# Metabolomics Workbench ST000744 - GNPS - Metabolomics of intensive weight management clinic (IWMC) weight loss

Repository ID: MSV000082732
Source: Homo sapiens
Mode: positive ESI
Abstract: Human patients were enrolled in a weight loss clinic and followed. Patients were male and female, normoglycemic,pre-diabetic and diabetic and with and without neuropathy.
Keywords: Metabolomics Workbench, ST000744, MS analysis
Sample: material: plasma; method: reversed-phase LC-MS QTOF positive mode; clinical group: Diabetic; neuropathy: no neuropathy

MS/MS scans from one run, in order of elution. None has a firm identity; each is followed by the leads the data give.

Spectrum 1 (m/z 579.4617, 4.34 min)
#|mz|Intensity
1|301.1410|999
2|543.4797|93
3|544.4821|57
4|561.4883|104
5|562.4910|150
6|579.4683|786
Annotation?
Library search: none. Tentative formulas, best first: C35H63O6+ 0.30.

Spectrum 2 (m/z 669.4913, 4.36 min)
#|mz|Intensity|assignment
1|59.0621|11|
2|146.9829|5|
3|413.2776|5|
4|486.4289|106|
5|609.3285|7|
6|610.4211|164|C32H62NNaO6P+ loss of C3H9N
7|669.4918|999|C35H71N2NaO6P+ (precursor)
What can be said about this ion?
A weak lead: SM 30:1;O2, C35H71N2O6P, [M+Na]+. Confidence 0.53.

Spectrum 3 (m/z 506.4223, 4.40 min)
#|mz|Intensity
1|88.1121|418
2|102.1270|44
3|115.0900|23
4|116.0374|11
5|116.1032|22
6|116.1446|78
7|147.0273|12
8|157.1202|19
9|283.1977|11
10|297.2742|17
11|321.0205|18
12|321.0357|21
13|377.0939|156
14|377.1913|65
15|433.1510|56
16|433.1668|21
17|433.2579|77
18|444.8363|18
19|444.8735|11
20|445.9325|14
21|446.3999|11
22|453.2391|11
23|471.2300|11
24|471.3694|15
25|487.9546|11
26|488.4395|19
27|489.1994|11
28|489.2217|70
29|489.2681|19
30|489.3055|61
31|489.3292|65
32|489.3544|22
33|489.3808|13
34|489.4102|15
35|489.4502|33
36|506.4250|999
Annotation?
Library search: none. Formula: undetermined. Small ions: 102.1270 C6H16N+, 88.1121 C5H14N+.

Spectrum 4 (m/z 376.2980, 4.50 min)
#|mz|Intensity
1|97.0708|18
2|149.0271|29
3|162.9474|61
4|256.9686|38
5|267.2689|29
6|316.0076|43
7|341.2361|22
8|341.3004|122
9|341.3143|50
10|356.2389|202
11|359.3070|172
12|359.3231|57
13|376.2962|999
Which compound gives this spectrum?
Ion formula C22H43KNO+; adduct and structure open. Another ion of the same compound would help confirm this.

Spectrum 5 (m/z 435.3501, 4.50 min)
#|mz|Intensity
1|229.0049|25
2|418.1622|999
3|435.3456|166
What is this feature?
Best ion formula, uncertain: C27H47O4+. A better scan would help confirm this. Some main peaks are unassigned, so the spectrum may be mixed.

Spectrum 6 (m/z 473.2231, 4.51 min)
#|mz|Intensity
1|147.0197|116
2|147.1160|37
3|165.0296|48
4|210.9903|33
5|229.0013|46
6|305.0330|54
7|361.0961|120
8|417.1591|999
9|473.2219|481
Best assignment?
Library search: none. Tentative formulas, best first: C23H39O6P2+ 0.15. Mass differences fit C4H8 to 417.1591.

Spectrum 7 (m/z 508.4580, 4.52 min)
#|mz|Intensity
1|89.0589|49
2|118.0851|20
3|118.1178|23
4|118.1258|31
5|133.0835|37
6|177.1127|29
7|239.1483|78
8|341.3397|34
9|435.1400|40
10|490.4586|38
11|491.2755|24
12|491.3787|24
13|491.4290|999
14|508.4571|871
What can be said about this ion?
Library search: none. Formula: undetermined. Mass differences fit NH3 to 491.4290.

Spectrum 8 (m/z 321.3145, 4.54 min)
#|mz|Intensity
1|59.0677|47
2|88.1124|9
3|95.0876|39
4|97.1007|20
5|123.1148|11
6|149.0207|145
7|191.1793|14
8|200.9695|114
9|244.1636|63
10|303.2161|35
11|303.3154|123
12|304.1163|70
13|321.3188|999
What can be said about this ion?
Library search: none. Formula: undetermined. Small ions: 97.1007 C7H13+, 88.1124 C5H14N+.

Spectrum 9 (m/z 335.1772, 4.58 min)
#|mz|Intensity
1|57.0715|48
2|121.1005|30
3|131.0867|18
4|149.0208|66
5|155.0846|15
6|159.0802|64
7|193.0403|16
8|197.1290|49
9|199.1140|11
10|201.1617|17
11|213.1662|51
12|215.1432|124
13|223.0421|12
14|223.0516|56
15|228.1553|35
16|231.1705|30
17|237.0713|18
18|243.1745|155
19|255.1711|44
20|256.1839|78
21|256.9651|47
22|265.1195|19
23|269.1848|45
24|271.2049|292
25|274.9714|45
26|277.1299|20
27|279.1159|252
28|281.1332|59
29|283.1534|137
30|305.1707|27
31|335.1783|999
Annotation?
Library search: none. Formula: undetermined. Small ions: 155.0846 C12H11+, 121.1005 C9H13+.

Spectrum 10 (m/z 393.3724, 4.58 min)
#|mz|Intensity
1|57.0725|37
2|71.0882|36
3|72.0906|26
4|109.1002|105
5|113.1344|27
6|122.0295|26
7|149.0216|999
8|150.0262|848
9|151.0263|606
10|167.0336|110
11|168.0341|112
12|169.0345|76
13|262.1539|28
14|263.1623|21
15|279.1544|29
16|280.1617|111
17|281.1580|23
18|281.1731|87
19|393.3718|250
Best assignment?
Best ion formula, uncertain: C26H49O2+. Another ion of the same compound would help confirm this. Some main peaks are unassigned, so the spectrum may be mixed.

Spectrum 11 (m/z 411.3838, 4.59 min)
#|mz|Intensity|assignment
1|67.0545|83|C5H7+
2|71.0919|16|
3|81.0729|34|
4|85.1039|10|
5|88.1144|15|
6|95.0879|36|
7|109.1013|483|C8H13+
8|127.1129|93|
9|150.0231|17|
10|151.0212|13|
11|152.0311|15|
12|157.0780|14|
13|201.1507|15|
14|267.2658|53|C18H35O+
15|393.3683|258|
16|411.3817|999|C26H51O3+ (precursor)
Best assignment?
Ion formula C26H51O3+; adduct and structure open. Class: Fatty Acyls. A better scan would help confirm this. Confidence 0.98.

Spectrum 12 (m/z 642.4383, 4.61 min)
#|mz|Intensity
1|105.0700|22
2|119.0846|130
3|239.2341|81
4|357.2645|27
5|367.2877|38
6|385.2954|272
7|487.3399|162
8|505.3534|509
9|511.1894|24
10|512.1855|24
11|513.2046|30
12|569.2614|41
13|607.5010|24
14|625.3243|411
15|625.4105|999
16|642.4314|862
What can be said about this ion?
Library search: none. Formula: undetermined. Mass differences fit NH3 to 625.4105. Small ions: 119.0846 C9H11+.

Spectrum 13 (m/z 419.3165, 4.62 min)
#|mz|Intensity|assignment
1|57.0729|55|
2|71.0866|122|
3|85.1029|106|
4|121.0300|15|
5|127.1476|156|C9H19+
6|149.0234|632|C8H5O3+
7|167.0351|39|
8|275.1620|182|C17H23O3+
9|293.1775|136|
10|363.0969|15|
11|419.3170|999|C26H43O4+ (precursor)
What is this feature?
Likely formula C26H42O4 ([M+H]+, ion C26H43O4+). A better scan would help confirm this. Confidence 0.80.
Candidates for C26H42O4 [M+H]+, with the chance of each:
- Diisononyl phthalate, CC(C)CCCCCCOC(=O)c1ccccc1C(=O)OCCCCCCC(C)C, p=0.06
- Bis(3,5,5-trimethylhexyl) phthalate, CC(CCOC(=O)c1ccccc1C(=O)OCCC(C)CC(C)(C)C)CC(C)(C)C, p=0.04
- bis(4,6-dimethylheptyl) benzene-1,2-dicarboxylate, CC(C)CC(C)CCCOC(=O)c1ccccc1C(=O)OCCCC(C)CC(C)C, p=0.04
- bis(4,5-dimethylheptyl) benzene-1,2-dicarboxylate, CCC(C)C(C)CCCOC(=O)c1ccccc1C(=O)OCCCC(C)C(C)CC, p=0.03
- something else, p=0.83

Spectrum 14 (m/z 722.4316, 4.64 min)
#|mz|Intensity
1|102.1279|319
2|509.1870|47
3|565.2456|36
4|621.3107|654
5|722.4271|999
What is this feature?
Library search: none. Tentative formulas, best first: C35H64NO14+ 0.39. Small ions: 102.1279 C6H16N+.

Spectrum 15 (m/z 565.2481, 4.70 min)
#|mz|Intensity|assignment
1|215.1439|21|
2|223.0524|127|
3|241.0636|16|
4|271.2057|39|C19H27O+
5|279.1164|89|C22H15+
6|297.1286|14|
7|335.1773|67|
8|397.0624|35|
9|453.1225|167|C21H27O7P2+
10|509.1870|628|C25H35O7P2+ loss of C4H8
11|565.2509|999|C29H43O7P2+ (precursor)
What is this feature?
Best ion formula, uncertain: C29H43O7P2+. Confidence 0.58.

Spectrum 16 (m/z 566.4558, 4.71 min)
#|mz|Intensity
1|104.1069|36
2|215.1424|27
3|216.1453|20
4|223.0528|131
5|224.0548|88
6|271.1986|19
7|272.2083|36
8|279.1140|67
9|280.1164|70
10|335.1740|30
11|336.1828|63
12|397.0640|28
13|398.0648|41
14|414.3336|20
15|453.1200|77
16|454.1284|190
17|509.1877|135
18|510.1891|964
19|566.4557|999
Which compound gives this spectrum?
Best ion formula, uncertain: C30H65NO6P+.
